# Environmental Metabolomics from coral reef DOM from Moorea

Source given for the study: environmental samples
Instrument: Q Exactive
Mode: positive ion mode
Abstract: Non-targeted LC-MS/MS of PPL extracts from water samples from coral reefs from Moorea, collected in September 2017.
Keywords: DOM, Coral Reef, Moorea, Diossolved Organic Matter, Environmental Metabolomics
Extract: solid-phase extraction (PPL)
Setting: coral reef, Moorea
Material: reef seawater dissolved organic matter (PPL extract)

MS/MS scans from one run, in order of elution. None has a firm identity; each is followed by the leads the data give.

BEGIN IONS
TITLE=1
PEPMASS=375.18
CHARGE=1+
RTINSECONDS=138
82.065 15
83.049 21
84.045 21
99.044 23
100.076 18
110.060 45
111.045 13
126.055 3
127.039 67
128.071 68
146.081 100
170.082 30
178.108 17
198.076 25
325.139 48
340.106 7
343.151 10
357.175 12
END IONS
By mass alone: 170.082 C8H12NO3+, 146.081 C6H12NO3+, 128.071 C6H10NO2+, 127.039 C6H7O3+, 111.045 C6H7O2+, 110.060 C6H8NO+, 100.076 C5H10NO+, 99.044 C5H7O2+, 84.045 C4H6NO+, 83.049 C5H7O+, 82.065 C5H8N+. Often a marker: 84.045 (glutamate or glutamine fragment); isomers are possible.

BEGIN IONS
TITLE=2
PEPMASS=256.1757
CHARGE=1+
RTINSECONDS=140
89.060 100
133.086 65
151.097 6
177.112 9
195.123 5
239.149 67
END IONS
By mass alone: 151.097 C6H15O4+. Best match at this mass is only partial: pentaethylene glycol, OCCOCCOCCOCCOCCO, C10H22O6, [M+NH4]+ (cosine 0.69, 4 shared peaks).

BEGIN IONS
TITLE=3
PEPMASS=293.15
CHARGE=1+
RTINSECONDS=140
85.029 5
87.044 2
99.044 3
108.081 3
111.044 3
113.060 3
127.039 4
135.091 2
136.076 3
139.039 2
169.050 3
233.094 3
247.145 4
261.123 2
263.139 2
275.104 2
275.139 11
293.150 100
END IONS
By mass alone: 169.050 C8H9O4+, 139.039 C7H7O3+, 136.076 C8H10NO+, 135.091 C8H11N2+, 127.039 C6H7O3+, 113.060 C6H9O2+, 111.044 C6H7O2+, 108.081 C7H10N+, 99.044 C5H7O2+, 87.044 C4H7O2+, 85.029 C4H5O2+. Often a marker: 136.076 (tyrosine immonium); isomers are possible.

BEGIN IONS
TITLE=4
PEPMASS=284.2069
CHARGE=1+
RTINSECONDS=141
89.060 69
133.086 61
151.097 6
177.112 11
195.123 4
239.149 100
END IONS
By mass alone: 151.097 C6H15O4+.

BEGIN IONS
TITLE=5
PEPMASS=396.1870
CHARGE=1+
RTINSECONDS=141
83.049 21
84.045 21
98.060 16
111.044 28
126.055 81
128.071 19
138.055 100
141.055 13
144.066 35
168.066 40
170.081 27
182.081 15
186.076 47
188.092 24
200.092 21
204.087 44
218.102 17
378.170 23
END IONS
By mass alone: 170.081 C8H12NO3+, 168.066 C8H10NO3+, 144.066 C6H10NO3+, 141.055 C7H9O3+, 138.055 C7H8NO2+, 128.071 C6H10NO2+, 126.055 C6H8NO2+, 111.044 C6H7O2+, 98.060 C5H8NO+, 84.045 C4H6NO+, 83.049 C5H7O+. Often a marker: 84.045 (glutamate or glutamine fragment); isomers are possible.

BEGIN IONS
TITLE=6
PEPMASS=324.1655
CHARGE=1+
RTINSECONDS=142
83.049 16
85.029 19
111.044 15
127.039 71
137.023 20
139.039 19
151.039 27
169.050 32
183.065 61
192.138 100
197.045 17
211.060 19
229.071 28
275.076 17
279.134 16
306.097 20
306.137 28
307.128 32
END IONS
By mass alone: 111.044 C6H7O2+, 85.029 C4H5O2+, 83.049 C5H7O+.

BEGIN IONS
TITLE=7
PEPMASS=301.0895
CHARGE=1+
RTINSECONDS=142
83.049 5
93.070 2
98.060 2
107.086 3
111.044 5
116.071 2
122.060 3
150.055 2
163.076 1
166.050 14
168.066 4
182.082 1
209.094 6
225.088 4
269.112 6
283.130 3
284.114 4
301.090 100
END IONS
By mass alone: 168.066 C8H10NO3+, 122.060 C7H8NO+, 116.071 C5H10NO2+, 111.044 C6H7O2+, 107.086 C8H11+, 98.060 C5H8NO+, 93.070 C7H9+, 83.049 C5H7O+.

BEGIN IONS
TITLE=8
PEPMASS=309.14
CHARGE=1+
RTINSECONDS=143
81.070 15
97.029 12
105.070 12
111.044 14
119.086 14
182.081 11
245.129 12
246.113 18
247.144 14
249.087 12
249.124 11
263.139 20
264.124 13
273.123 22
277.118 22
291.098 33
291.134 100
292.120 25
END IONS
By mass alone: 119.086 C9H11+, 105.070 C8H9+, 97.029 C5H5O2+, 81.070 C6H9+.

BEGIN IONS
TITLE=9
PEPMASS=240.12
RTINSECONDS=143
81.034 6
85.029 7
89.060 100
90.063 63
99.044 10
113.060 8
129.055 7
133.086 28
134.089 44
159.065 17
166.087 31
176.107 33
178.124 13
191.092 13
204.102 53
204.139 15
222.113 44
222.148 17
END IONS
By mass alone: 166.087 C9H12NO2+, 159.065 C7H11O4+, 133.086 C6H13O3+, 129.055 C6H9O3+, 113.060 C6H9O2+, 99.044 C5H7O2+, 89.060 C4H9O2+, 85.029 C4H5O2+. Often a marker: 133.086 (polyethylene glycol unit), 89.060 (polyethylene glycol unit); isomers are possible.

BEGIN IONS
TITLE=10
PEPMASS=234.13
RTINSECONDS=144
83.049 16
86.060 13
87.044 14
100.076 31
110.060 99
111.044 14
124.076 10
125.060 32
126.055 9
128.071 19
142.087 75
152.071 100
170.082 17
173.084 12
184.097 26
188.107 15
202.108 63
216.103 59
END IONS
Not annotated.

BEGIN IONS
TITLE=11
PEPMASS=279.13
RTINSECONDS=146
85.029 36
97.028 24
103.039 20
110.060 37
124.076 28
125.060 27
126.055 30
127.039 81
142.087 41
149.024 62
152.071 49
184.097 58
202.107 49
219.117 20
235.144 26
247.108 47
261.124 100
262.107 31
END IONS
By mass alone: 152.071 C8H10NO2+, 142.087 C7H12NO2+, 127.039 C6H7O3+, 126.055 C6H8NO2+, 125.060 C7H9O2+, 124.076 C7H10NO+, 110.060 C6H8NO+, 103.039 C4H7O3+, 97.028 C5H5O2+, 85.029 C4H5O2+.

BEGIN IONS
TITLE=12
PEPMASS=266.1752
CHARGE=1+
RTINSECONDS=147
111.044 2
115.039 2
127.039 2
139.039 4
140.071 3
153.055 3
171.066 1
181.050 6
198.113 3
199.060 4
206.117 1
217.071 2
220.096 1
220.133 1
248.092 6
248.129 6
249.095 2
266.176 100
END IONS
By mass alone: 153.055 C8H9O3+, 140.071 C7H10NO2+, 139.039 C7H7O3+, 127.039 C6H7O3+, 115.039 C5H7O3+, 111.044 C6H7O2+.

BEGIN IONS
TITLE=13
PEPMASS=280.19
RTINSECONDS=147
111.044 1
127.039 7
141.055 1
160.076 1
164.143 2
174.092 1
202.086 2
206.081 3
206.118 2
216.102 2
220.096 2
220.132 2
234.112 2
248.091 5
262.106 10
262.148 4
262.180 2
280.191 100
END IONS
Likely calcium adduct ion: CaC10H30N3O3+. Estimated probability 0.55.

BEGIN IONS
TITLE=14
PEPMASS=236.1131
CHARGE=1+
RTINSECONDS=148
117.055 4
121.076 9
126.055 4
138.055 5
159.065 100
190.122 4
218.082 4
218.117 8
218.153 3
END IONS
By mass alone: 159.065 C7H11O4+, 121.076 C7H9N2+.

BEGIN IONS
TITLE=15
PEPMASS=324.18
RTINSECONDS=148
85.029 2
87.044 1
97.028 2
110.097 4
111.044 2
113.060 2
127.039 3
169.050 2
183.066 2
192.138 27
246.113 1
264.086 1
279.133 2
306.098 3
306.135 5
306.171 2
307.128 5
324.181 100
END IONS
By mass alone: 169.050 C8H9O4+, 127.039 C6H7O3+, 113.060 C6H9O2+, 111.044 C6H7O2+, 110.097 C7H12N+, 97.028 C5H5O2+, 87.044 C4H7O2+, 85.029 C4H5O2+.

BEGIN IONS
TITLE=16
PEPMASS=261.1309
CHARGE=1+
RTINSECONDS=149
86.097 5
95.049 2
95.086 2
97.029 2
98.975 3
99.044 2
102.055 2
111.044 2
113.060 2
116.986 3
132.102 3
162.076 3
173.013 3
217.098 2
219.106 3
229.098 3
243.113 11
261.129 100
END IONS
By mass alone: 132.102 C6H14NO2+, 102.055 C4H8NO2+, 95.086 C7H11+, 95.049 C6H7O+, 86.097 C5H12N+. Often a marker: 86.097 (leucine or isoleucine immonium); isomers are possible.

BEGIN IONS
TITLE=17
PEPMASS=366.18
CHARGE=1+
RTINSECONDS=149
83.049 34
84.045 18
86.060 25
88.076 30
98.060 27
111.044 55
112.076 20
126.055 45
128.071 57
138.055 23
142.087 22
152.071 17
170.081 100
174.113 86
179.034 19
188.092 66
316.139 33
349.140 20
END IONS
By mass alone: 174.113 C8H16NO3+, 170.081 C8H12NO3+, 152.071 C8H10NO2+, 142.087 C7H12NO2+, 138.055 C7H8NO2+, 128.071 C6H10NO2+, 126.055 C6H8NO2+, 112.076 C6H10NO+, 111.044 C6H7O2+, 98.060 C5H8NO+, 88.076 C4H10NO+, 86.060 C4H8NO+, 84.045 C4H6NO+, 83.049 C5H7O+. Often a marker: 84.045 (glutamate or glutamine fragment); isomers are possible.

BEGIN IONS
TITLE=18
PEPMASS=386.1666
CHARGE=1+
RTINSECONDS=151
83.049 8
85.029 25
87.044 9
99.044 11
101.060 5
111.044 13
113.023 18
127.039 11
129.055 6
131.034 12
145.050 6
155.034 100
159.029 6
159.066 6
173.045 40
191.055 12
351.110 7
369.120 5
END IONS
By mass alone: 173.045 C7H9O5+, 159.066 C7H11O4+, 159.029 C6H7O5+, 155.034 C7H7O4+, 145.050 C6H9O4+, 131.034 C5H7O4+, 129.055 C6H9O3+, 127.039 C6H7O3+, 113.023 C5H5O3+, 111.044 C6H7O2+, 99.044 C5H7O2+, 87.044 C4H7O2+, 85.029 C4H5O2+, 83.049 C5H7O+.

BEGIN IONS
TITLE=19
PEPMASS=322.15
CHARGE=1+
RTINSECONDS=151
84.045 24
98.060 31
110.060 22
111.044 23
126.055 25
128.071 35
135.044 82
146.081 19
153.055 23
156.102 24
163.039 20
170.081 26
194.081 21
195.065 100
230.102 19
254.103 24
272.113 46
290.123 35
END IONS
By mass alone: 170.081 C8H12NO3+, 156.102 C8H14NO2+, 146.081 C6H12NO3+, 128.071 C6H10NO2+, 126.055 C6H8NO2+, 111.044 C6H7O2+, 110.060 C6H8NO+, 98.060 C5H8NO+, 84.045 C4H6NO+. Often a marker: 84.045 (glutamate or glutamine fragment); isomers are possible.

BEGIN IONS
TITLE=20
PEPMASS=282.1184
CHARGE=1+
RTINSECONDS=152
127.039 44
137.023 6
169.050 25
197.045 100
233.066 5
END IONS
Unassigned.

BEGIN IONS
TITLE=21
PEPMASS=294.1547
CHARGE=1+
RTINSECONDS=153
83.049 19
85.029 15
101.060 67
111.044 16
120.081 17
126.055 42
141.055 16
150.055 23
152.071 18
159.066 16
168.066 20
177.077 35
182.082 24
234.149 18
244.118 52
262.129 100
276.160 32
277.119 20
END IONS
By mass alone: 152.071 C8H10NO2+, 101.060 C5H9O2+, 85.029 C4H5O2+, 83.049 C5H7O+.

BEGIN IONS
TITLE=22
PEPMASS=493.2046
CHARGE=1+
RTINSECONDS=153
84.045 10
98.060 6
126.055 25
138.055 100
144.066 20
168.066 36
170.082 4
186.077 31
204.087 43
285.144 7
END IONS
By mass alone: 168.066 C8H10NO3+, 144.066 C6H10NO3+, 138.055 C7H8NO2+, 126.055 C6H8NO2+, 98.060 C5H8NO+, 84.045 C4H6NO+.

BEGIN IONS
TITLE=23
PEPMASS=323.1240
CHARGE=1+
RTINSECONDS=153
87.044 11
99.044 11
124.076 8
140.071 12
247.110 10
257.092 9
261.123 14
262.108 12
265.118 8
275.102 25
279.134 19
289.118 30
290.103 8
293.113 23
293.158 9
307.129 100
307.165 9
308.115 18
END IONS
By mass alone: 140.071 C7H10NO2+, 124.076 C7H10NO+, 99.044 C5H7O2+, 87.044 C4H7O2+.

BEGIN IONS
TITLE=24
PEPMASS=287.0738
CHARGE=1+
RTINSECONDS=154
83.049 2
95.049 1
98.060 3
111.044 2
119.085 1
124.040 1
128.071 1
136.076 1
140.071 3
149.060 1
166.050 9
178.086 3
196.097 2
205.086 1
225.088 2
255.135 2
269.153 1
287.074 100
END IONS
By mass alone: 140.071 C7H10NO2+, 136.076 C8H10NO+, 128.071 C6H10NO2+, 119.085 C9H11+, 111.044 C6H7O2+, 98.060 C5H8NO+, 95.049 C6H7O+, 83.049 C5H7O+.

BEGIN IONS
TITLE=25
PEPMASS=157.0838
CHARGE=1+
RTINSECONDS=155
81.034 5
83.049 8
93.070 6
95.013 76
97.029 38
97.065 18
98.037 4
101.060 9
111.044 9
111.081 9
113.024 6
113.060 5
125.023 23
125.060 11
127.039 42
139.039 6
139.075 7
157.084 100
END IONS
By mass alone: 113.060 C6H9O2+, 111.044 C6H7O2+, 101.060 C5H9O2+, 97.029 C5H5O2+, 83.049 C5H7O+, 81.034 C5H5O+.
